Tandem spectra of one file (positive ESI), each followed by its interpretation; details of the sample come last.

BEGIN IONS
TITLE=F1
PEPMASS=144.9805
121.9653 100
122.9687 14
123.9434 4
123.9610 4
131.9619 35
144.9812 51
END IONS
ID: Likely inorganic or metal-containing ion. RT 589 s.

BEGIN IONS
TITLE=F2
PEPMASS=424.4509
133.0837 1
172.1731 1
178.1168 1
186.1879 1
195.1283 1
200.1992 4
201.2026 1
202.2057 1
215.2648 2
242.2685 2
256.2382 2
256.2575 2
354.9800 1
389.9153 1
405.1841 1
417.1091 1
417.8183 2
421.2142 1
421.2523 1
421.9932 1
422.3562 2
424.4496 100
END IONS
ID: Ion formula probably C28H58NO+. A better scan would help confirm this. RT 596 s.

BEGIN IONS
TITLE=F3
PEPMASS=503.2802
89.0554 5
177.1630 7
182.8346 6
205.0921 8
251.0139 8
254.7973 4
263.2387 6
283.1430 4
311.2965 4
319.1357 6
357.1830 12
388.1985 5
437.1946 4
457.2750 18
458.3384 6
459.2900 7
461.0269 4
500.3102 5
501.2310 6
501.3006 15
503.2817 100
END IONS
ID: Neutral losses: CO2 to 459.2900, CH2O2 to 457.2750. RT 596 s.

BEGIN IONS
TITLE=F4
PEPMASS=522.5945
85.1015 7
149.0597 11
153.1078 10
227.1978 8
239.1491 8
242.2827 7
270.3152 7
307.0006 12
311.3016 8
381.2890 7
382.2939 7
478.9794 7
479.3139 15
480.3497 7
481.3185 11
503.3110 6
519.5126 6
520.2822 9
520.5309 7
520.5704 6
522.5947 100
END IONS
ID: Ion formula probably C36H76N+. A better scan would help confirm this. RT 598 s.

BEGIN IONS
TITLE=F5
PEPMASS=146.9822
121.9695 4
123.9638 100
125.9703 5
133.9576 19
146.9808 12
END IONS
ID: Likely inorganic or metal-containing ion. RT 602 s.

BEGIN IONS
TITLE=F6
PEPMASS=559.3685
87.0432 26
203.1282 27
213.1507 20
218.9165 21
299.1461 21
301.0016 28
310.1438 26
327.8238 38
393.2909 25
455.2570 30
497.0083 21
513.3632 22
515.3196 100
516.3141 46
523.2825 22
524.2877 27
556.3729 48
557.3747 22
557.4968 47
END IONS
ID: Neutral losses: CH2O2 to 513.3632. Small ions: 87.0432 C4H7O2+. RT 606 s.

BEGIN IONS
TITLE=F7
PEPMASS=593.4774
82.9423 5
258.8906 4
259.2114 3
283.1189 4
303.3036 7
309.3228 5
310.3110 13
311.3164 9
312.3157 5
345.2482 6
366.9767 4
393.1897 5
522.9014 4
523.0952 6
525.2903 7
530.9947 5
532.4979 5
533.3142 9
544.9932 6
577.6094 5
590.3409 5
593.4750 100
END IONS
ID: Ion formula probably C36H65O6+. A better scan would help confirm this. RT 614 s.

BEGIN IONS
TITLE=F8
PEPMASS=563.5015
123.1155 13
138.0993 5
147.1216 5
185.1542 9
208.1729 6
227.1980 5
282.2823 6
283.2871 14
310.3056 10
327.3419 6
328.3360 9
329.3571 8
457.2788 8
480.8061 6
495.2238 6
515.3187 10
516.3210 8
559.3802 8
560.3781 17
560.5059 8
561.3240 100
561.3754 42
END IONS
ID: Ion formula C36H67O4+; adduct and structure open. A better scan would help confirm this. Some main peaks are unassigned, so the spectrum may be mixed. RT 616 s.

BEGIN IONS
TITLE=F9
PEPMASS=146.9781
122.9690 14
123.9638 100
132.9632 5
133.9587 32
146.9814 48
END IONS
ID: Likely inorganic or metal-containing ion. RT 617 s.

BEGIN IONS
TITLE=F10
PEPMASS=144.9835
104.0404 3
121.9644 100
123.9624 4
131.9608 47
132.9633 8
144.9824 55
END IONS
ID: Likely inorganic or metal-containing ion. RT 619 s.

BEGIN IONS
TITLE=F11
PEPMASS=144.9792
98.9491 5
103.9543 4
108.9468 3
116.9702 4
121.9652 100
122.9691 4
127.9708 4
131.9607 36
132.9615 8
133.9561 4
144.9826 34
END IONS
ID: Likely inorganic or metal-containing ion. RT 622 s.

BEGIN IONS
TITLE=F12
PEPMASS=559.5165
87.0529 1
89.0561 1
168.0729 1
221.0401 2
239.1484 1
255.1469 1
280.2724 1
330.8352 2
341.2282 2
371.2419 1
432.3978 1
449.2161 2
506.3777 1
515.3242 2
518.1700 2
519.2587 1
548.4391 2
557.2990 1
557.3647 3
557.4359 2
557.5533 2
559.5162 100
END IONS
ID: Ion formula probably C34H68N2NaO2+. This ion alone may not settle the call. RT 624 s.

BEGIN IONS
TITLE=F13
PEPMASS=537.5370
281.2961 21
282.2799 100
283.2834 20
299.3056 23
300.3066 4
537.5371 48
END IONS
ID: Tentatively N-[2-(hexadecanoylamino)ethyl]hexadecanamide, CCCCCCCCCCCCCCCC(=O)NCCNC(=O)CCCCCCCCCCCCCCC or a related isomer (C34H68N2O2, [M+H]+). Class: Fatty Acyls. RT 625 s.
Possible structures for C34H68N2O2 [M+H]+ (probability): 68% N-[2-(hexadecanoylamino)ethyl]hexadecanamide, CCCCCCCCCCCCCCCC(=O)NCCNC(=O)CCCCCCCCCCCCCCC; 32% not listed
Peak assignments: 281.2961 C18H37N2+; 282.2799 C18H36NO+; 299.3056 C18H39N2O+; 537.5371 precursor

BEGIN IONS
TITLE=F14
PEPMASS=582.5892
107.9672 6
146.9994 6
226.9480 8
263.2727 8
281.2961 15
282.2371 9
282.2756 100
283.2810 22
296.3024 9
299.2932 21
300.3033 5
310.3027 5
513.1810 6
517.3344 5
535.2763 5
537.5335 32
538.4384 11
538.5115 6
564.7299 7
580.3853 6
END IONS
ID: Ion formula probably C36H76N3O2+. A better scan would help confirm this. RT 626 s.

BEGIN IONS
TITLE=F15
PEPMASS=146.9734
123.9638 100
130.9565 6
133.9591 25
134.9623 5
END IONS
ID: Likely inorganic or metal-containing ion. RT 628 s.

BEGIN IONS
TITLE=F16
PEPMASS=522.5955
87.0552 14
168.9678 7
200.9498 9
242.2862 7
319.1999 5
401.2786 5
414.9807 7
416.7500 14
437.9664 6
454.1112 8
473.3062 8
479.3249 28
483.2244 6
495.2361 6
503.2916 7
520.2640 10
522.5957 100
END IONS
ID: Ion formula probably C36H76N+. A better scan would help confirm this. RT 630 s.

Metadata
Source: Homo sapiens
Acquired on: maXis impact HD
Study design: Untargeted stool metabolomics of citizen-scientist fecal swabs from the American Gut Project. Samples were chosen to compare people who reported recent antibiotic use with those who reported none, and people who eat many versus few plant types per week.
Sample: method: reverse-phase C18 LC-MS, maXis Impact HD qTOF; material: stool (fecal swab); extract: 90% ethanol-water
Project: American Gut Phase 1 - Metabolomics
Tags: human, stool, fecal, metabolome
